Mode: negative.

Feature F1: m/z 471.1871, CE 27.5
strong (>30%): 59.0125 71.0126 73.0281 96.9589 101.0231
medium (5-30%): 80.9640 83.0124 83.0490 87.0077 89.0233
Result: Ion C22H31O11-, likely [M-H]- of C22H32O11; structure open.

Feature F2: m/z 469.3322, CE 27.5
strong (>30%): 469.3320 [C30H45O4- (precursor)]
medium (5-30%): 255.2327 [C16H31O2-] 451.2465
weak (<5%): 78.9577 138.9790 152.9949 195.0054 256.2366 393.3143 452.2496
Result: Tentative composition C30H45O4-.

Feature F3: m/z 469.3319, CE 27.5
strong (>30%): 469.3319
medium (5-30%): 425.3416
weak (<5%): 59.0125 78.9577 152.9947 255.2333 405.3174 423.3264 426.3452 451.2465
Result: Ion formula C30H45O4-; adduct and structure open.

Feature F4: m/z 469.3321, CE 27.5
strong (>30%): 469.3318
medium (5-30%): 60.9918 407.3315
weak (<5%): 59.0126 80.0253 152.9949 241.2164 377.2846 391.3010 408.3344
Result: Ion formula C30H45O4-; adduct and structure open.

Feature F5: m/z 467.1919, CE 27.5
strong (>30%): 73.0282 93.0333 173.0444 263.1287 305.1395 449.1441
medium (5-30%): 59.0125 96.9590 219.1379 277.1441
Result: Losses from the precursor: C6H10O5 to 305.1395. Formula: undetermined. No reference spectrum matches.

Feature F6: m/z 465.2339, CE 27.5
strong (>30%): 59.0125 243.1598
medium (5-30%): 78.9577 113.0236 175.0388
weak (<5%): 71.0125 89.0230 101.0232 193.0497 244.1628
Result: Ion formula C21H37O11-; adduct and structure open.

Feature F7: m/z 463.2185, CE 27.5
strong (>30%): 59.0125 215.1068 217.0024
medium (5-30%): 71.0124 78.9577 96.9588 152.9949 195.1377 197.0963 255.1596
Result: Ion C21H35O11-, likely [M-H]- of C21H36O11; structure open.

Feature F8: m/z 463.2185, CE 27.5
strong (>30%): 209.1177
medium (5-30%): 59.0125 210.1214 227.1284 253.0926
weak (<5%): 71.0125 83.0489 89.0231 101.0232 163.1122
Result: Tentative composition C21H35O11-. The call may need more than this one scan.

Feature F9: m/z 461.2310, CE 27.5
strong (>30%): 293.2123 [C18H29O3- (loss of C4H9O5P)]
medium (5-30%): 59.0125 78.9578 110.9843 185.0210 195.1384 223.1336 [C13H19O3-] 275.2017 [C18H27O2- (loss of C4H11O6P)] 294.2158 461.2315 [C22H38O8P- (precursor)]
Result: Ion C22H38O8P-, likely [M-H]- of C22H39O8P; structure open. Likely class: Glycerophospholipids.
Possible structures for C22H39O8P [M-H]- (probability): CCC=CCC1OC1CC=CCCCCCCCC(=O)OCC(O)COP(=O)(O)OC (in silico) (0.15); CCCCCC(=O)C=CC=CCCCCCCCC(=O)OCC(O)COP(=O)(O)OC (in silico) (0.07); not listed (0.78)

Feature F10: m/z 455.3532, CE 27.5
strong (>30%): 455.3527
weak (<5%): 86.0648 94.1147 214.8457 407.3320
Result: Ion formula C30H47O3-; adduct and structure open.

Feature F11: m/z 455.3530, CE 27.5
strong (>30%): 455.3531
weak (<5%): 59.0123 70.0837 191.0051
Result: Tentative composition C30H47O3-.

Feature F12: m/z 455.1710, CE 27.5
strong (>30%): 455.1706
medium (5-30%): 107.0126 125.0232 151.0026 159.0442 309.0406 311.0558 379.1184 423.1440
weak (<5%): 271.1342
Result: Ion C25H27O8-, likely [M-H]- of C25H28O8; structure open.

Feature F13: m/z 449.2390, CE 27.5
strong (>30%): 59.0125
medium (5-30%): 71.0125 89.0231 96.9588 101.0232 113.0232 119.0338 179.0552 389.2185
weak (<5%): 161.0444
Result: Tentative composition C21H37O10-. The call may need more than this one scan.

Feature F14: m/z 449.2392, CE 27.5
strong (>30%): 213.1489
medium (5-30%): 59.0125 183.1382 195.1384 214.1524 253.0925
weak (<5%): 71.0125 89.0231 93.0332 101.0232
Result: Tentative composition C21H37O10-. The call may need more than this one scan.

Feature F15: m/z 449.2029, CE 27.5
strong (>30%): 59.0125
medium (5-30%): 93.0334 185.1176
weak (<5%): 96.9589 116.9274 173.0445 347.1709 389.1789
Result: Tentative composition C20H33O11-. The call may need more than this one scan.

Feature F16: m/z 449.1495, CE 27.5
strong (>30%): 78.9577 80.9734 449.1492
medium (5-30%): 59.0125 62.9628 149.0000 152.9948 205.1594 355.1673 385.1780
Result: Ion C19H31O8P2-, likely [M-H]- of C19H32O8P2; structure open.

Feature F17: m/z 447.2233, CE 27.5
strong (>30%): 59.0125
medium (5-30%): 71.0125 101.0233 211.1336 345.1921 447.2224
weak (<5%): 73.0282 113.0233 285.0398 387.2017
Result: Tentative composition C21H35O10-. The call may need more than this one scan.

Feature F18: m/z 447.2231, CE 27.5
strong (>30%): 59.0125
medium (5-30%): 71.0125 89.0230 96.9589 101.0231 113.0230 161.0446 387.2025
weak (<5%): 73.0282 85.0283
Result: Tentative composition C21H35O10-. The call may need more than this one scan.

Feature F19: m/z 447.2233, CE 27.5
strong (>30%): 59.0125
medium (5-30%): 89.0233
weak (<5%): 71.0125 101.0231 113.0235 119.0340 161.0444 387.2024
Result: Tentative composition C21H35O10-. The call may need more than this one scan.

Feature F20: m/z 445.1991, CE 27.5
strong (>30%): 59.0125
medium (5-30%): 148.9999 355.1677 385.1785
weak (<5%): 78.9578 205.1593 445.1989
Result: Losses from the precursor: C2H4O2 to 385.1785. Formula: undetermined. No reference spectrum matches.

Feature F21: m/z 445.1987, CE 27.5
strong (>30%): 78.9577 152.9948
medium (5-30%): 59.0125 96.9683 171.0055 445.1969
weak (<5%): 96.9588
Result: Ion formula C21H34O8P-; adduct and structure open.

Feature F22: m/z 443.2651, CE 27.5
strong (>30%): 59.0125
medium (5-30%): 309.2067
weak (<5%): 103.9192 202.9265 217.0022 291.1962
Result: Tentative composition C23H39O8-. The call may need more than this one scan.

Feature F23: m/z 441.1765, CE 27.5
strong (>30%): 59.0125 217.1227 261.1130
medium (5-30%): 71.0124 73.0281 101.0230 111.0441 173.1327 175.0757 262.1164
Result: Ion C21H29O10-, likely [M-H]- of C21H30O10; structure open.

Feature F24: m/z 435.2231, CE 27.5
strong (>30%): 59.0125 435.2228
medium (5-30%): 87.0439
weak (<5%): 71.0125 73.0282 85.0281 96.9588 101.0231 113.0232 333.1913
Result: Tentative composition C20H35O10-. The call may need more than this one scan.

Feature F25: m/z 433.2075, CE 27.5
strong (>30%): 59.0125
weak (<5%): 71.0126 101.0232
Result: Ion formula C20H33O10-; adduct and structure open.

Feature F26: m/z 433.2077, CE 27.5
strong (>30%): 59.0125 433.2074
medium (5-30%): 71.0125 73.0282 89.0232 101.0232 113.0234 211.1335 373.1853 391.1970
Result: Tentative composition C20H33O10-. The call may need more than this one scan.

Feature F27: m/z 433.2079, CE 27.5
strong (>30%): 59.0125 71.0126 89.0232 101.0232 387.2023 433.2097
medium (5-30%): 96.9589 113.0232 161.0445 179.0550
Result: Tentative composition C20H33O10-. The call may need more than this one scan.

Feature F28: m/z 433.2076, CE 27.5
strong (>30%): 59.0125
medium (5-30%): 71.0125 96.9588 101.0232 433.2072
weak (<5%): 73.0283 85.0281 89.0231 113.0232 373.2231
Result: Ion formula C20H33O10-; adduct and structure open.

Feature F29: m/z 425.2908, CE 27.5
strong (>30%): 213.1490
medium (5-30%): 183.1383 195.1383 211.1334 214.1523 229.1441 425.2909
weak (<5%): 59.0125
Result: Ion C24H41O6-, likely [M-H]- of C24H42O6; structure open.

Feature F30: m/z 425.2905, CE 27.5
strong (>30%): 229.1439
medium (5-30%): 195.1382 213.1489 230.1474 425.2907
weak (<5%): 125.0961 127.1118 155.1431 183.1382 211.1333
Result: Ion C24H41O6-, likely [M-H]- of C24H42O6; structure open.

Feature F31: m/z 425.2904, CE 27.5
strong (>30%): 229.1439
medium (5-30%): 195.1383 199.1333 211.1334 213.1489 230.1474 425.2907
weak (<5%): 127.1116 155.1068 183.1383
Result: Ion C24H41O6-, likely [M-H]- of C24H42O6; structure open.

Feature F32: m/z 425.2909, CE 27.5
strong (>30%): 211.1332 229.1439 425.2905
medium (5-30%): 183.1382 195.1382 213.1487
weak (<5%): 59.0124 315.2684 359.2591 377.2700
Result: Ion formula C24H41O6-; adduct and structure open.

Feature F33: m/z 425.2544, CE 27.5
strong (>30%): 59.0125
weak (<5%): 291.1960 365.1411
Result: Tentative composition C23H37O7-.

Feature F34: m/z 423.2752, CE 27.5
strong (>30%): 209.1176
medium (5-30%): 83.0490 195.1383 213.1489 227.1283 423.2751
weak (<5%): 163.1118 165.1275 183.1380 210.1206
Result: Formula: undetermined. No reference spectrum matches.

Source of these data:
Study organism: Taraxacum mongolicum
MS platform: Q Exactive
Dataset: Reference metabolome of Taraxacum mongolicum, several tissues, redundant spectra removed
